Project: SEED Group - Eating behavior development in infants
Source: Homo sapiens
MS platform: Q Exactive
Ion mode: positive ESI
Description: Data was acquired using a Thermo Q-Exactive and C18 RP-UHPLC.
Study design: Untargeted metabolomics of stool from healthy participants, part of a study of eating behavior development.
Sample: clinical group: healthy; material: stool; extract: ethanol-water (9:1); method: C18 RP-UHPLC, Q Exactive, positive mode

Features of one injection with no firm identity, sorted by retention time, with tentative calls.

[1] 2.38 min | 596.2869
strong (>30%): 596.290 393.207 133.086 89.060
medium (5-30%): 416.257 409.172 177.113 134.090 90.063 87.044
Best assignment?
Mass differences fit C8H13NO5 to 393.207. Small ions: 89.060 C4H9O2+, 87.044 C4H7O2+. Often a marker: 89.060 (polyethylene glycol unit); isomers are possible.

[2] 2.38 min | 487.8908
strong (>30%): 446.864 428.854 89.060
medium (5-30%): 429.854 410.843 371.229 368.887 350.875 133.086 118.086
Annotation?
Reads as inorganic or metal-containing ion.

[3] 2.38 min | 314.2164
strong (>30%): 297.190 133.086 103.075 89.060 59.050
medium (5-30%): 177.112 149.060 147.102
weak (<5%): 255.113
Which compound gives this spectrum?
Likely hexaethylene glycol monomethyl ether, COCCOCCOCCOCCOCCOCCO (C13H28O7, [M+NH4]+). Likely class: Organooxygen compounds.
Peaks: m/z 297.190 C13H29O7+ (NH3 lost) | m/z 149.060 C9H9O2+ | m/z 147.102 C7H15O3+ (piece *CCOCCOCCOC) | m/z 103.075 C5H11O2+ (piece *CCOCCOC) | m/z 89.060 C4H9O2+ | m/z 59.050 C3H7O+
Chance of each structure for C13H28O7 [M+NH4]+: 0.78 hexaethylene glycol monomethyl ether, COCCOCCOCCOCCOCCOCCO | 0.22 other

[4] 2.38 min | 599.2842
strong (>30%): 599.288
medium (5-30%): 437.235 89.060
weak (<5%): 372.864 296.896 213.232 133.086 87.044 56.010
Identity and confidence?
Likely formula C24H48O15 ([M+Na]+, ion C24H48NaO15+). This ion alone may not settle the call.
Peaks: m/z 599.288 precursor | m/z 437.235 C18H38NaO10+ | m/z 89.060 C4H9O2+ | m/z 87.044 C4H7O2+

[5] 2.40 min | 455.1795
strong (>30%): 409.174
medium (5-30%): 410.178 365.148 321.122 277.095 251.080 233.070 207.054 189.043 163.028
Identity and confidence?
Reads as metal adduct ion.

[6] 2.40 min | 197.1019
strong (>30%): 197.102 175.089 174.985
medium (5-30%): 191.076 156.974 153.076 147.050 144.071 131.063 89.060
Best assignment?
Small ions: 89.060 C4H9O2+.

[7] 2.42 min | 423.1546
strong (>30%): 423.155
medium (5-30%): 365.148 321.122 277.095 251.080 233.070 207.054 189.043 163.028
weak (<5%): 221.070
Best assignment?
Reads as metal adduct ion.

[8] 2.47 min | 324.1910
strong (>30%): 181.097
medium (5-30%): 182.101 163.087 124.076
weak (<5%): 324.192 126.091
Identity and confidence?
Ion formula C16H26N3O4+; adduct and structure open. This scan alone may not settle the call.
Peaks: m/z 324.192 precursor | m/z 181.097 C9H13N2O2+ | m/z 163.087 C9H11N2O+ | m/z 126.091 C7H12NO+ | m/z 124.076 C7H10NO+

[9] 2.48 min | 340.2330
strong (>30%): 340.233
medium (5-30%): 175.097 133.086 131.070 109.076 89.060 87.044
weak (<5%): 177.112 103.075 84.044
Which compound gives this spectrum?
Ion formula probably C15H34NO7+. This ion alone may not settle the call.
Peaks: m/z 340.233 precursor | m/z 177.112 C8H17O4+ | m/z 175.097 C8H15O4+ | m/z 131.070 C6H11O3+ | m/z 103.075 C5H11O2+ | m/z 89.060 C4H9O2+ | m/z 87.044 C4H7O2+ | m/z 84.044 C4H6NO+

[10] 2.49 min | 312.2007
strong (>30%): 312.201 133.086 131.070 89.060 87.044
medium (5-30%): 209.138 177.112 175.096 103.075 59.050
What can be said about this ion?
Likely formula C13H26O7 ([M+NH4]+, ion C13H30NO7+).
Peaks: m/z 312.201 precursor | m/z 209.138 C9H21O5+ | m/z 177.112 C8H17O4+ | m/z 131.070 C6H11O3+ | m/z 103.075 C5H11O2+ | m/z 89.060 C4H9O2+ | m/z 87.044 C4H7O2+ | m/z 59.050 C3H7O+
Chance of each structure for C13H26O7 [M+NH4]+: 0.29 COCCOCCOCCOCCOCCC(=O)OC | 0.04 OCCOCCOCCOCCOCCOCC1CO1 | 0.04 COCCOCCOCCOCCOCCOCC=O | 0.63 other

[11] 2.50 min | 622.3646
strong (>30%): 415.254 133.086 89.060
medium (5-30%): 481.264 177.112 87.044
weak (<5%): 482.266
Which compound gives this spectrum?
Likely formula C26H52O15 ([M+NH4]+, ion C26H56NO15+).
Peaks: m/z 415.254 C18H39O10+ | m/z 177.112 C8H17O4+ | m/z 89.060 C4H9O2+ | m/z 87.044 C4H7O2+
Chance of each structure for C26H52O15 [M+NH4]+: 0.10 CC1OC(OCCOCCOCCOCCOCCOCCOCCOCCOCCOCCO)C(O)C(O)C1O (in silico) | 0.03 OCCOCCOCCOCCOCCOCCOCCOCCOCCOCCOC1CC(O)C(O)C(CO)O1 (in silico) | 0.87 other

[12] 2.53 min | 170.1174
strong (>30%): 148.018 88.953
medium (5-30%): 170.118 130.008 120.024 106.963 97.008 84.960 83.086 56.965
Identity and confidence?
Ion formula C9H16NO2+; adduct and structure open. Much of the strong signal is not assigned to this ion.

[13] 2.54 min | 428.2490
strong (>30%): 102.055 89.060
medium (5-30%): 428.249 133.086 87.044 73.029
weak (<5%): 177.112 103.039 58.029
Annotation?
Likely formula C18H37NO10 ([M+H]+, ion C18H38NO10+).
Peaks: m/z 428.249 precursor | m/z 102.055 C4H8NO2+ | m/z 89.060 C4H9O2+ | m/z 87.044 C4H7O2+ | m/z 73.029 C3H5O2+
Chance of each structure for C18H37NO10 [M+H]+: 0.06 NC(=O)COCCOCCOCCOCCOCCOCCOCCOCCO (in silico) | 0.06 CNC(=O)OCCOCCOCCOCCOCCOCCOCCOCCO (in silico) | 0.88 other

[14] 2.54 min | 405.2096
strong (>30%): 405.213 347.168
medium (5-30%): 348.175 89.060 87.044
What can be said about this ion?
Small ions: 89.060 C4H9O2+, 87.044 C4H7O2+.

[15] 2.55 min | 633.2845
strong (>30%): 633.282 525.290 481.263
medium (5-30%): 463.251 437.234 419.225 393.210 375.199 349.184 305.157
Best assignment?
Ion formula probably C27H42N6NaO10+. This ion alone may not settle the call.

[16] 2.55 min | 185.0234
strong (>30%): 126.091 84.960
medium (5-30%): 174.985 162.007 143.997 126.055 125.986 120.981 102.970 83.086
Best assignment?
Likely calcium adduct ion: CaC5H9N2O3+.

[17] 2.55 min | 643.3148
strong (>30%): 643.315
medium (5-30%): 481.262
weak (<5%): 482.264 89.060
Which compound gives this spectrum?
Ion formula probably C26H52NaO16+. This scan alone may not settle the call.
Peaks: m/z 643.315 precursor | m/z 481.262 C20H42NaO11+ | m/z 89.060 C4H9O2+

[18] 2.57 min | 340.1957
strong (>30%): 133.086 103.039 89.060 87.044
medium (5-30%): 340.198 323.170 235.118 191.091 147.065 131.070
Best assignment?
[M+NH4]+ of C14H26O8; best candidate, uncertain: 1,4,7,10,13,16,19-heptaoxacyclohenicosan-2-one, O=C1COCCOCCOCCOCCOCCOCCO1.
Peaks: m/z 340.198 precursor | m/z 323.170 C14H27O8+ (NH3 lost) | m/z 235.118 C10H19O6+ | m/z 191.091 C8H15O5+ | m/z 147.065 C6H11O4+ | m/z 131.070 C6H11O3+ | m/z 103.039 C4H7O3+ | m/z 89.060 C4H9O2+ | m/z 87.044 C4H7O2+
Chance of each structure for C14H26O8 [M+NH4]+: 0.64 1,4,7,10,13,16,19-heptaoxacyclohenicosan-2-one, O=C1COCCOCCOCCOCCOCCOCCO1 | 0.36 other

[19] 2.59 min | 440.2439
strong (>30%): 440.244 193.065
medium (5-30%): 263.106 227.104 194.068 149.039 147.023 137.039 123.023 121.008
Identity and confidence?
Ion formula probably C17H39NNaO10+. This ion alone may not settle the call.

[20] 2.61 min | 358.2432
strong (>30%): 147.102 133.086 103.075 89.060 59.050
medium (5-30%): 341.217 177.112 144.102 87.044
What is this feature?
Likely COCCOCCOCCOCCOCCOCCOCCO (C15H32O8, [M+NH4]+). Likely class: Organooxygen compounds.
Peaks: m/z 341.217 C15H33O8+ (NH3 lost) | m/z 177.112 C8H17O4+ | m/z 147.102 C7H15O3+ (piece *CCOCCOCCOC) | m/z 103.075 C5H11O2+ (piece *CCOCCOC) | m/z 89.060 C4H9O2+ | m/z 87.044 C4H7O2+ | m/z 59.050 C3H7O+
Chance of each structure for C15H32O8 [M+NH4]+: 0.79 COCCOCCOCCOCCOCCOCCOCCO | 0.21 other

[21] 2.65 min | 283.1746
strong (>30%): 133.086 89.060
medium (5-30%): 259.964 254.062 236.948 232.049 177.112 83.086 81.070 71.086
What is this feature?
Likely Hexaethylene glycol, OCCOCCOCCOCCOCCOCCO (C12H26O7, [M+H]+).
Peaks: m/z 177.112 C8H17O4+ (piece *CCOCCOCCOCCO) | m/z 89.060 C4H9O2+ (piece *CCOCCO) | m/z 83.086 C6H11+ | m/z 81.070 C6H9+ | m/z 71.086 C5H11+
Chance of each structure for C12H26O7 [M+H]+: 0.79 Hexaethylene glycol, OCCOCCOCCOCCOCCOCCO | 0.21 other

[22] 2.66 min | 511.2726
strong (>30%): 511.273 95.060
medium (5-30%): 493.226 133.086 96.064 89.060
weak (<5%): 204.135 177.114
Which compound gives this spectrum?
Ion formula C21H44NaO12+; adduct and structure open. This ion alone may not settle the call.

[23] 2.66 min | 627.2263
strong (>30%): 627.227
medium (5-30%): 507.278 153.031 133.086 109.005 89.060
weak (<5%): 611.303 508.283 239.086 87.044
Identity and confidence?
Small ions: 89.060 C4H9O2+, 87.044 C4H7O2+. Often a marker: 89.060 (polyethylene glycol unit); isomers are possible.

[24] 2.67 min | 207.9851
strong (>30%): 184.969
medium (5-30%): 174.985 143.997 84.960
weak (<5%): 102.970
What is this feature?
Reads as inorganic or metal-containing ion.

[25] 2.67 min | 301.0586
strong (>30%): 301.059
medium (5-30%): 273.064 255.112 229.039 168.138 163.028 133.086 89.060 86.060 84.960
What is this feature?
Reads as metal adduct ion. This scan alone may not settle the call.

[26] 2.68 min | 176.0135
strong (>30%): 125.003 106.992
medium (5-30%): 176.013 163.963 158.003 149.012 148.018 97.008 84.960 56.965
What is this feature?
Likely calcium adduct ion: CaC6H6N3O+.

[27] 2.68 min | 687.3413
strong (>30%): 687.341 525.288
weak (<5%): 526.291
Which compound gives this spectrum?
Likely formula C28H56O17 ([M+Na]+, ion C28H56NaO17+).
Peaks: m/z 687.341 precursor | m/z 525.288 C22H46NaO12+
Chance of each structure for C28H56O17 [M+Na]+: 0.18 OCCOCCOCCOCCOCCOCCOCCOCCOCCOCCOCCOC1OC(CO)C(O)C(O)C1O (in silico) | 0.82 other

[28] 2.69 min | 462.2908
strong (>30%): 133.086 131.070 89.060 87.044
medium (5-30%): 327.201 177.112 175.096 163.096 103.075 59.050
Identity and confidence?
Tentatively OCCOCCOCCOCCOCCOCCOCCOCCOCCOCO or a related isomer (C19H40O11, [M+NH4]+).
Peaks: m/z 327.201 C14H31O8+ | m/z 177.112 C8H17O4+ | m/z 175.096 C8H15O4+ | m/z 163.096 C7H15O4+ | m/z 131.070 C6H11O3+ | m/z 103.075 C5H11O2+ | m/z 89.060 C4H9O2+ | m/z 87.044 C4H7O2+ | m/z 59.050 C3H7O+

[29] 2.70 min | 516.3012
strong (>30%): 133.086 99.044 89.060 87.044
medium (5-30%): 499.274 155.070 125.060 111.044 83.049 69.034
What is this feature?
Ion formula probably C22H46NO12+.
Peaks: m/z 499.274 C22H43O12+ (NH3 lost) | m/z 155.070 C8H11O3+ | m/z 125.060 C7H9O2+ | m/z 111.044 C6H7O2+ | m/z 99.044 C5H7O2+ | m/z 89.060 C4H9O2+ | m/z 87.044 C4H7O2+ | m/z 83.049 C5H7O+ | m/z 69.034 C4H5O+
Chance of each structure for C22H42O12 [M+NH4]+: 0.28 OCCOCCOCCOCCOC1COC2C(OCCOCCOCCOCCO)COC12 | 0.06 O=C(CCCCC(=O)OCCOCCOCCOCCO)OCCOCCOCCOCCO | 0.03 OCCOCCOCCOCCOCCOC1COC2C(OCCOCCOCCO)COC12 (in silico) | 0.63 other

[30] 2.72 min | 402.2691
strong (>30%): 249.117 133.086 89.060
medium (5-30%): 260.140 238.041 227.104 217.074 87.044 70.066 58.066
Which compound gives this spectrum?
Ion formula C17H40NO9+; adduct and structure open. This scan alone may not settle the call.
Peaks: m/z 89.060 C4H9O2+ | m/z 87.044 C4H7O2+
